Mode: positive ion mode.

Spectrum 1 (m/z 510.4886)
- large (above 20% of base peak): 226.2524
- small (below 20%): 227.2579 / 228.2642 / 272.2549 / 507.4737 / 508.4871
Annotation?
Candidate ion formulas, none certain: C32H64NO3+ (28% of fragment height). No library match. Elutes at 652 s.

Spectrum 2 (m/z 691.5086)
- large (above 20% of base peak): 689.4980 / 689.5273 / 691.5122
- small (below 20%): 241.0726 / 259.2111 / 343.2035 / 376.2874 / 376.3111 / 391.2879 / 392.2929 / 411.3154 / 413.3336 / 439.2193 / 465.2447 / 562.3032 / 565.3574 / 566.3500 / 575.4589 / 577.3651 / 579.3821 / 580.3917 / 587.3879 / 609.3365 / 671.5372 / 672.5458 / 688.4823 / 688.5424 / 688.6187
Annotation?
Ion formula probably C39H72NaO8+. This ion alone may not settle the call. Elutes at 659 s.

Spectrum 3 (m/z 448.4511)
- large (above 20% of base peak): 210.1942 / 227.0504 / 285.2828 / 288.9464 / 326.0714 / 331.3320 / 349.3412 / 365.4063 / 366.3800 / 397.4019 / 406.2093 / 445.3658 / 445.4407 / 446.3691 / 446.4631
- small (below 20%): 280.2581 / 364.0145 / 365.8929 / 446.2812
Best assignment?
Ion formula probably C30H58NO+. This scan alone may not settle the call. Elutes at 659 s.

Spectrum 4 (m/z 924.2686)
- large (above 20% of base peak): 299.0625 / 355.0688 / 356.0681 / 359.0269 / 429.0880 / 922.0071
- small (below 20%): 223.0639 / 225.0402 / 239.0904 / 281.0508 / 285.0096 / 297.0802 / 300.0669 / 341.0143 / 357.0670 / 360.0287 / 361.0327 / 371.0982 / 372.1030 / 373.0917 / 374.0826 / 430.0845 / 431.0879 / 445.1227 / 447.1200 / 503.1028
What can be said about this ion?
Likely siloxane background ion. Elutes at 659 s.

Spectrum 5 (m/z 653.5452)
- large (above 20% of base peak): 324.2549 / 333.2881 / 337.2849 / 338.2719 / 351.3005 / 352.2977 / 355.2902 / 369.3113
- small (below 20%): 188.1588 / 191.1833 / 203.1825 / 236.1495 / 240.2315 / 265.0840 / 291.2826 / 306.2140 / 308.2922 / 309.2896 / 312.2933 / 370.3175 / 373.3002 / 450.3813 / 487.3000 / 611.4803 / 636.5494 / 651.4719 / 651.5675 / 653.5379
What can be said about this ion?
Candidate ion formulas, none certain: C38H73N2O6+ (66% of fragment height). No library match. Elutes at 662 s.

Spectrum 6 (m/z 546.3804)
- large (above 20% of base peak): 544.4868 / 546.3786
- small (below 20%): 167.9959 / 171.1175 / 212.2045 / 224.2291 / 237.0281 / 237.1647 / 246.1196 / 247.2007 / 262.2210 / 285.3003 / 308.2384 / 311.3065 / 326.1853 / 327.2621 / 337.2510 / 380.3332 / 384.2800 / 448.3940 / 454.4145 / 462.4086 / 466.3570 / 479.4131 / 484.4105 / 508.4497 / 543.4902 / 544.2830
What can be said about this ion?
Formula: undetermined. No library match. Elutes at 662 s.

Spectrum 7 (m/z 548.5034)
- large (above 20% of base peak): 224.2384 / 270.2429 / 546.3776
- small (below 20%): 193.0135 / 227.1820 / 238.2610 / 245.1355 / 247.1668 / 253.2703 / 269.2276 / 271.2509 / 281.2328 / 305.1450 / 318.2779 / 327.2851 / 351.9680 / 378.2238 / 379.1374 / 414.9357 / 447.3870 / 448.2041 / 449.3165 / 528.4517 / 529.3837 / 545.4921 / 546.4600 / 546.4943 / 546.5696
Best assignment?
Ion formula probably C35H66NO3+. This scan alone may not settle the call. Elutes at 654 s.

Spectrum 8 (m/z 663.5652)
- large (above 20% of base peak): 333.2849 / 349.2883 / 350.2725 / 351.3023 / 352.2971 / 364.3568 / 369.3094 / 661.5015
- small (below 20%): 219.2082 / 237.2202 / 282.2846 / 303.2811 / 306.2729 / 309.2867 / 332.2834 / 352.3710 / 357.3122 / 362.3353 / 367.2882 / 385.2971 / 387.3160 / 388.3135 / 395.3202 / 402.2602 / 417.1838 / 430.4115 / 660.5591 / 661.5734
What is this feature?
Ion formula probably C40H75N2O5+. Elutes at 662 s.

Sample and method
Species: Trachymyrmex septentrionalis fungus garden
Instrument: maXis
Study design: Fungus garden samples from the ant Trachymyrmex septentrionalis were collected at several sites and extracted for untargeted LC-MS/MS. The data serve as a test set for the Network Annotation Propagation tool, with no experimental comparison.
Material: fungus garden
Extract: dichloromethane/methanol
Method: C18 reversed phase, ESI, maXis Q-TOF
Data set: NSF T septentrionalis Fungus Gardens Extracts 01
